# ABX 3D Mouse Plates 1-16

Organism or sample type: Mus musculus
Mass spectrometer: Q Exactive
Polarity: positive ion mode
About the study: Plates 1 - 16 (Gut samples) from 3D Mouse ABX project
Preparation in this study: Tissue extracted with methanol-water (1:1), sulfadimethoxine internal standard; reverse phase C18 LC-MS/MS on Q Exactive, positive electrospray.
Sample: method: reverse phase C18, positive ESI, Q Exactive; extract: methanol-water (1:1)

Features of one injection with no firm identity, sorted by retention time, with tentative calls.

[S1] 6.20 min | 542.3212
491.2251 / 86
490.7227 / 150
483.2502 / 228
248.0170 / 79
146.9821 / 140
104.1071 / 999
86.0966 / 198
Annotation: C26H50NNaO7P+; most likely C26H50NO7P as [M+Na]+. No structure assigned.

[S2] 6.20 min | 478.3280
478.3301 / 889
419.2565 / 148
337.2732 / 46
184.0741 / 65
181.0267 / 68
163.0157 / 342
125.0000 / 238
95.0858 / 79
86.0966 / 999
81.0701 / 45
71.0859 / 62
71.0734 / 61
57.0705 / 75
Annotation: Losses from the precursor: C3H9N to 419.2565. Assigned ions: 163.0157 C5H8O4P+, 86.0966 C5H12N+. Probably LPC 16:0, C24H50NO7P, as [M+H-H2O]+.

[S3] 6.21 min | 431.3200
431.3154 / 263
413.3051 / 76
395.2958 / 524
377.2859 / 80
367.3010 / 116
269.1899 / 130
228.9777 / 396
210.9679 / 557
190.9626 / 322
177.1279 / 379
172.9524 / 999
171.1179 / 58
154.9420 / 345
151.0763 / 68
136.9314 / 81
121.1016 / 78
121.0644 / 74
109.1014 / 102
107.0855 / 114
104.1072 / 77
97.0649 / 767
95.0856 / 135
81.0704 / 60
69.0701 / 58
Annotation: Low-mass fragments fit 151.0763 C9H11O2+, 121.1016 C9H13+, 109.1014 C8H13+, 107.0855 C8H11+, 104.1072 C5H14NO+, 97.0649 C6H9O+, 95.0856 C7H11+, 81.0704 C6H9+. No confident formula. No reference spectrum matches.

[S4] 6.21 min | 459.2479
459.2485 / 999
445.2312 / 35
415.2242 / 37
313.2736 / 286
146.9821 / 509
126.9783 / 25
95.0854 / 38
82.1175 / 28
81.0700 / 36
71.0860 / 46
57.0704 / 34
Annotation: Best ion formula, uncertain: C21H41NaO7P+. Class: Glycerophospholipids.
Ranked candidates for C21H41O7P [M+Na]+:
  CCCCCCCCCCCCCCCC(=O)OCC(O)COP1(=O)OCCO1 (in silico) 0.12
  other 0.88

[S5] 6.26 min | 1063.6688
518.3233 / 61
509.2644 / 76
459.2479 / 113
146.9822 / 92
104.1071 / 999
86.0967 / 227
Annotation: Best ion formula, uncertain: C54H101N2O14P2+. Another ion of the same compound would help confirm this.

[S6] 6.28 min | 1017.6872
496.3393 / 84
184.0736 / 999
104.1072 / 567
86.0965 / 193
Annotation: Low-mass fragments fit 104.1072 C5H14NO+, 86.0965 C5H12N+. No confident formula. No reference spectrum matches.

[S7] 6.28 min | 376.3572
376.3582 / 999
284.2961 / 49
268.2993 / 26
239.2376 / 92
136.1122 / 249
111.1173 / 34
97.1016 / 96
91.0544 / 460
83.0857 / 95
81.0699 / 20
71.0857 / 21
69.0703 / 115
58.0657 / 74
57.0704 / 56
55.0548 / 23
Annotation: Peaks explained: 136.1122 C9H14N+, 91.0544 C7H7+. C25H46NO+; most likely C25H46NO as [M]+. No structure assigned.
Ranked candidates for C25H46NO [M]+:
  CCCCCCCCCCCCCCCC(O)[N+](C)(C)Cc1ccccc1 (in silico) 0.12
  benzyl-(2-hydroxyhexadecyl)-dimethylazanium, CCCCCCCCCCCCCCC(O)C[N+](C)(C)Cc1ccccc1 0.03
  other 0.85

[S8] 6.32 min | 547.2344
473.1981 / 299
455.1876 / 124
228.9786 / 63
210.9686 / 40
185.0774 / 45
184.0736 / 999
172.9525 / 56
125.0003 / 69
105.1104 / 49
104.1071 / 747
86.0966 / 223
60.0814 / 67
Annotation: Low-mass fragments fit 104.1071 C5H14NO+, 86.0966 C5H12N+, 60.0814 C3H10N+. No confident formula. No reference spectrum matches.

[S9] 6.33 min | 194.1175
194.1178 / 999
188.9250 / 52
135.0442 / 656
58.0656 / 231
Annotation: Losses from the precursor: C3H9N to 135.0442. [M]+ of C11H16NO2; best candidate, uncertain: (4-carboxyphenyl)methyl-trimethylazanium, C[N+](C)(C)Cc1ccc(C(=O)O)cc1.
Ranked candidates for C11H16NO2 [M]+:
  (4-carboxyphenyl)methyl-trimethylazanium, C[N+](C)(C)Cc1ccc(C(=O)O)cc1 0.57
  (3-carboxyphenyl)methyl-trimethylazanium, C[N+](C)(C)Cc1cccc(C(=O)O)c1 0.06
  other 0.37

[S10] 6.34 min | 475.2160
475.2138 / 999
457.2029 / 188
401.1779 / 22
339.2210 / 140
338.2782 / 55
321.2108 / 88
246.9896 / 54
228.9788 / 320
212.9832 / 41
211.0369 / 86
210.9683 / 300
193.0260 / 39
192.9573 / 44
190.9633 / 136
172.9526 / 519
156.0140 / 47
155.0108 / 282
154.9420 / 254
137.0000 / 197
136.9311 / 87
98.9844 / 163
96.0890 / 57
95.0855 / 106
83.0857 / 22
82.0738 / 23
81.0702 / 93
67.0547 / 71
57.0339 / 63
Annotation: Low-mass fragments fit 95.0855 C7H11+, 81.0702 C6H9+, 67.0547 C5H7+, 57.0339 C3H5O+. No confident formula. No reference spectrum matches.

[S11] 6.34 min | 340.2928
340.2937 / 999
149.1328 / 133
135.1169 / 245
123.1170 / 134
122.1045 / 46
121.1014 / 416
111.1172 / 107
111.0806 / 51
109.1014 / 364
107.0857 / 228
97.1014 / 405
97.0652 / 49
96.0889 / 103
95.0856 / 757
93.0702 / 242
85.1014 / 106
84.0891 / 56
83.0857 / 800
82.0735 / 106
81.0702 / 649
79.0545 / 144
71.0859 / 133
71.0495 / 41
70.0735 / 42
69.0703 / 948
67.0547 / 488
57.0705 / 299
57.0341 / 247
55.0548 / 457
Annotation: Low-mass fragments fit 121.1014 C9H13+, 97.1014 C7H13+, 95.0856 C7H11+, 83.0857 C6H11+, 81.0702 C6H9+, 69.0703 C5H9+, 67.0547 C5H7+, 55.0548 C4H7+. No confident formula. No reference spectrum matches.

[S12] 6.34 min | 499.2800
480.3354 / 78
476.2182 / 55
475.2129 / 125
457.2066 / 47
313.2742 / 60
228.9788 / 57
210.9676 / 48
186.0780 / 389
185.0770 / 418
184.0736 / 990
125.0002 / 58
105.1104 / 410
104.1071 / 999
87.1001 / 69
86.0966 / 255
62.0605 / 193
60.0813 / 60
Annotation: Low-mass fragments fit 104.1071 C5H14NO+, 86.0966 C5H12N+, 62.0605 C2H8NO+, 60.0813 C3H10N+. No confident formula. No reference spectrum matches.

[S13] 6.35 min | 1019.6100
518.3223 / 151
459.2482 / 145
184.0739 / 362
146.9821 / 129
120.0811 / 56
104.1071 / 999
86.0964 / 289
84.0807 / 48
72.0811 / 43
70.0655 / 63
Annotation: Low-mass fragments fit 120.0811 C8H10N+, 104.1071 C5H14NO+, 86.0964 C5H12N+, 70.0655 C4H8N+. No confident formula. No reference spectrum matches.

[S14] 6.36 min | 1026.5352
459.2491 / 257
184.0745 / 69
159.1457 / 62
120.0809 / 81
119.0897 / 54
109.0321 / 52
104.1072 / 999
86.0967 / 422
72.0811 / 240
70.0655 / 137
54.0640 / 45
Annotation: Low-mass fragments fit 120.0809 C8H10N+, 104.1072 C5H14NO+, 86.0967 C5H12N+, 72.0811 C4H10N+, 70.0655 C4H8N+. No confident formula. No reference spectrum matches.

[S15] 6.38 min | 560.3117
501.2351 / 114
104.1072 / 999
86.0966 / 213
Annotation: Fragments: 104.1072 C5H14NO+, 86.0966 C5H12N+. Probably LPC 18:1, C26H52NO7P, as [M+K]+.

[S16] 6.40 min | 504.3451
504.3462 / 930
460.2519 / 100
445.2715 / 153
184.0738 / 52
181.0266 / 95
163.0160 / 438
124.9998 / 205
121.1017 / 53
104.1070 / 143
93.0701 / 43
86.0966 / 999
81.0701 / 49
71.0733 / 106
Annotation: Losses from the precursor: C3H9N to 445.2715. Best ion formula, uncertain: C26H51NO6P+.
